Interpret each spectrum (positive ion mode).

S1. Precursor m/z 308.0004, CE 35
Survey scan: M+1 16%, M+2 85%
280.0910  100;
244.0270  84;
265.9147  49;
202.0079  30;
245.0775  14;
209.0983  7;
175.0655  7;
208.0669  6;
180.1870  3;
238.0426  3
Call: Likely inorganic or metal-containing ion. This scan alone may not settle the call. Confidence 0.78. Retention 0.4 min.

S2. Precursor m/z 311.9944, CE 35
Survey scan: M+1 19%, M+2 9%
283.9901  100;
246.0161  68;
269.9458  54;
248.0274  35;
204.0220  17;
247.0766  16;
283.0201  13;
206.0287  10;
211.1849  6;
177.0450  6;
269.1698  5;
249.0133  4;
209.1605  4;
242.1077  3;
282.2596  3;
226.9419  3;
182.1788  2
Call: Likely inorganic or metal-containing ion. This scan alone may not settle the call. Confidence 0.78. Retention 0.3 min.

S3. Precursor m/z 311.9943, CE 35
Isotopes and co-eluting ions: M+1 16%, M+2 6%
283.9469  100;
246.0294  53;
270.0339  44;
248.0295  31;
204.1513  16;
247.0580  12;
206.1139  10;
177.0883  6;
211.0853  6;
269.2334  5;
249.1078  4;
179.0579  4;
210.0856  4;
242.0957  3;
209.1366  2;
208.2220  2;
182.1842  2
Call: Likely inorganic or metal-containing ion. This scan alone may not settle the call. Confidence 0.78. Retention 0.1 min.

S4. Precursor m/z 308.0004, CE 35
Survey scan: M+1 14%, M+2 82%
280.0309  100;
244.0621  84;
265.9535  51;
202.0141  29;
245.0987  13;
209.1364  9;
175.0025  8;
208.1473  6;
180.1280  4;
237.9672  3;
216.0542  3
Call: Likely inorganic or metal-containing ion. This scan alone may not settle the call. Confidence 0.78. Retention 0.1 min.

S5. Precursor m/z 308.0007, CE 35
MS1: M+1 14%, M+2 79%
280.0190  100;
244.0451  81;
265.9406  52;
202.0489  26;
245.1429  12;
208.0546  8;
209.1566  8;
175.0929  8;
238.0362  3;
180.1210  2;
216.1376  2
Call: Likely inorganic or metal-containing ion. This scan alone may not settle the call. Confidence 0.78. Retention 0.1 min.

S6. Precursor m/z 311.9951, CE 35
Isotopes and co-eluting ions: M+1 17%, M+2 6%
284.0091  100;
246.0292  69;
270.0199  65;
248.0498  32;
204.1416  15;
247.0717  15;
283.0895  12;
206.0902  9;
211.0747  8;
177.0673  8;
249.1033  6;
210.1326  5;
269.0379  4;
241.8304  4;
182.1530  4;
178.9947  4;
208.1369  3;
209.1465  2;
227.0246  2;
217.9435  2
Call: Likely inorganic or metal-containing ion. This scan alone may not settle the call. Confidence 0.78. Retention 0.4 min.

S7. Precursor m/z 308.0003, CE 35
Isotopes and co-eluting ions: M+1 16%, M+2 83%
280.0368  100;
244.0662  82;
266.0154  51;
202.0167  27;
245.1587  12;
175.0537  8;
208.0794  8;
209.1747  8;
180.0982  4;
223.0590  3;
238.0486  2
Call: Likely inorganic or metal-containing ion. This scan alone may not settle the call. Confidence 0.78. Retention 0.2 min.

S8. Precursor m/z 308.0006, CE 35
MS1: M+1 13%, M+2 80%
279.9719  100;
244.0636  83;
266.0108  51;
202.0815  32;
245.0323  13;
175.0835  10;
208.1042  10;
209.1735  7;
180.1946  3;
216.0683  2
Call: Likely inorganic or metal-containing ion. This scan alone may not settle the call. Confidence 0.78. Retention 0.3 min.

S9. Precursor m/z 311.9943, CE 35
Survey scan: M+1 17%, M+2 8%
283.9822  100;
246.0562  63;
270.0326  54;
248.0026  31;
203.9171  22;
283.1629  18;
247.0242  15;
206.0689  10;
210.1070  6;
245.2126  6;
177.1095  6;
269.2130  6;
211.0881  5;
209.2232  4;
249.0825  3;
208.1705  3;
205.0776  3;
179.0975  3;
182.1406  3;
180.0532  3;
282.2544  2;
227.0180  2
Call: Likely inorganic or metal-containing ion. This scan alone may not settle the call. Confidence 0.78. Retention 0.2 min.

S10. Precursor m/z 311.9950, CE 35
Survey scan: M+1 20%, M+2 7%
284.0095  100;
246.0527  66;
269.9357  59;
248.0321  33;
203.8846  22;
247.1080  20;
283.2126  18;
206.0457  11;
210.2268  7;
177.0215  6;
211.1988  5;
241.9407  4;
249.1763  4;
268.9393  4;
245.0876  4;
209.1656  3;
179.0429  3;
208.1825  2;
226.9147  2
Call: Likely inorganic or metal-containing ion. This scan alone may not settle the call. Confidence 0.78. Retention 0.2 min.

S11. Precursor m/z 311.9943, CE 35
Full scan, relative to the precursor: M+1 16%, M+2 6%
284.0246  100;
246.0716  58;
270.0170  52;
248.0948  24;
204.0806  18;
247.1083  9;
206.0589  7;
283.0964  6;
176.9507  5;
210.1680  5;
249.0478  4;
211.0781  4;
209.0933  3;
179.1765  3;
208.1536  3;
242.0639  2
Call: Likely inorganic or metal-containing ion. This scan alone may not settle the call. Confidence 0.78. Retention 0.1 min.

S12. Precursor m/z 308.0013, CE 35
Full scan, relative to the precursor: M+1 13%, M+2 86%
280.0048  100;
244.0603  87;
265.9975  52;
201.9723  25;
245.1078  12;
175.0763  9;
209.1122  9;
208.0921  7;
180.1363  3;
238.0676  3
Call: Likely inorganic or metal-containing ion. This scan alone may not settle the call. Confidence 0.78. Retention 0.4 min.

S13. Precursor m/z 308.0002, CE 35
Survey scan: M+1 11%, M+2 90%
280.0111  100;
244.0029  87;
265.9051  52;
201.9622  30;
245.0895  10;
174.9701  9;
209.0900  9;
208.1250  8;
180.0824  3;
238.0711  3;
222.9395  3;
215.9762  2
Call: Likely inorganic or metal-containing ion. This scan alone may not settle the call. Confidence 0.78. Retention 0.3 min.

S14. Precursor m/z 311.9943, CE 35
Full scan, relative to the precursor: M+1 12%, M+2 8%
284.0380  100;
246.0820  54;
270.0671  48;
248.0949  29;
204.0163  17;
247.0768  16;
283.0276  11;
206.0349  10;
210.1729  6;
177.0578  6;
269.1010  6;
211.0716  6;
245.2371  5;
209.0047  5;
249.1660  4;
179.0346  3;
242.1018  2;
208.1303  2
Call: Likely inorganic or metal-containing ion. This scan alone may not settle the call. Confidence 0.78. Retention 0.2 min.

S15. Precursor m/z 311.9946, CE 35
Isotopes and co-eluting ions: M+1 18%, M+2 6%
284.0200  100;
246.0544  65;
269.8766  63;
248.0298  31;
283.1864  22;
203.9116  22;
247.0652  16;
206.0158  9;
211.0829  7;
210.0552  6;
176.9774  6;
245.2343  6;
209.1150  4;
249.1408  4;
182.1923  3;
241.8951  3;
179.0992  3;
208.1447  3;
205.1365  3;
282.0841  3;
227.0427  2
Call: Likely inorganic or metal-containing ion. This scan alone may not settle the call. Confidence 0.78. Retention 0.3 min.

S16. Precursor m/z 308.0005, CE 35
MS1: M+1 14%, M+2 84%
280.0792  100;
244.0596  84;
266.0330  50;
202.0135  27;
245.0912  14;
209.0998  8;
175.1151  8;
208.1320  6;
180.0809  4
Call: Likely inorganic or metal-containing ion. This scan alone may not settle the call. Confidence 0.78. Retention 0.3 min.

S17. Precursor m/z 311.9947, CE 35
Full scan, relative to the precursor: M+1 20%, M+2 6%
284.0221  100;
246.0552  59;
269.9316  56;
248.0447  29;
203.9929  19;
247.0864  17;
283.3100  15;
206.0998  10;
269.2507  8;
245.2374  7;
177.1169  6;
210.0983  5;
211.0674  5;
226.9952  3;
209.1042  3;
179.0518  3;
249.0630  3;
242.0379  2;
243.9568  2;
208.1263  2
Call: Likely inorganic or metal-containing ion. This scan alone may not settle the call. Confidence 0.78. Retention 0.1 min.

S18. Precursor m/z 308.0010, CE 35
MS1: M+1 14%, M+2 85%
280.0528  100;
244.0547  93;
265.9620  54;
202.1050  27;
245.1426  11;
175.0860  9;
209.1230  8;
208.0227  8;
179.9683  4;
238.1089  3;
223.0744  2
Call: Likely inorganic or metal-containing ion. This scan alone may not settle the call. Confidence 0.78. Retention 0.2 min.

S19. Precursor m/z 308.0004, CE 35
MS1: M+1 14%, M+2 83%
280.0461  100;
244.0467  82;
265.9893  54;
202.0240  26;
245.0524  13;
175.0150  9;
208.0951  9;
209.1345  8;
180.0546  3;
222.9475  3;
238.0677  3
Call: Likely inorganic or metal-containing ion. This scan alone may not settle the call. Confidence 0.78. Retention 0.1 min.

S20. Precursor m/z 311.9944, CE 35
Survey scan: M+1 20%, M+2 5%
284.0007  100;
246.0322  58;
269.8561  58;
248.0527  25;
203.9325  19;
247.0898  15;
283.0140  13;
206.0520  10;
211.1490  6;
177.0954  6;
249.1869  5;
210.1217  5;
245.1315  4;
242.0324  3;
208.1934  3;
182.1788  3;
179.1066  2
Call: Likely inorganic or metal-containing ion. This scan alone may not settle the call. Confidence 0.78. Retention 0.0 min.

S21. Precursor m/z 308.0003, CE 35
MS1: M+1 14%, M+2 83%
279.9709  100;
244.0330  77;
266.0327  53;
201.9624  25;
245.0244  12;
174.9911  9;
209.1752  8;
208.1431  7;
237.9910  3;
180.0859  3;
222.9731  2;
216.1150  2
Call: Likely inorganic or metal-containing ion. This scan alone may not settle the call. Confidence 0.78. Retention 0.2 min.

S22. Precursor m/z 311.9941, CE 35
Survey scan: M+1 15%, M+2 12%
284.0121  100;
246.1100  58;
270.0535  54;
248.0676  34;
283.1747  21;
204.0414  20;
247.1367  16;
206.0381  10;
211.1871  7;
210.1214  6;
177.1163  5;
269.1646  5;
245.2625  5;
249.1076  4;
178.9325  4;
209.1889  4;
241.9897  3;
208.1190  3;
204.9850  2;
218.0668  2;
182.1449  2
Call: Likely inorganic or metal-containing ion. This scan alone may not settle the call. Confidence 0.78. Retention 0.3 min.

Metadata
Organism listed for the study: Brassica oleracea var. capitata
Instrument: LTQ-FT (Thermo Fisher Scientific)
Sample metadata: cultivar: Kinkei201gou; organism: Brassica oleracea var. capitata; tissue: leaf
Title: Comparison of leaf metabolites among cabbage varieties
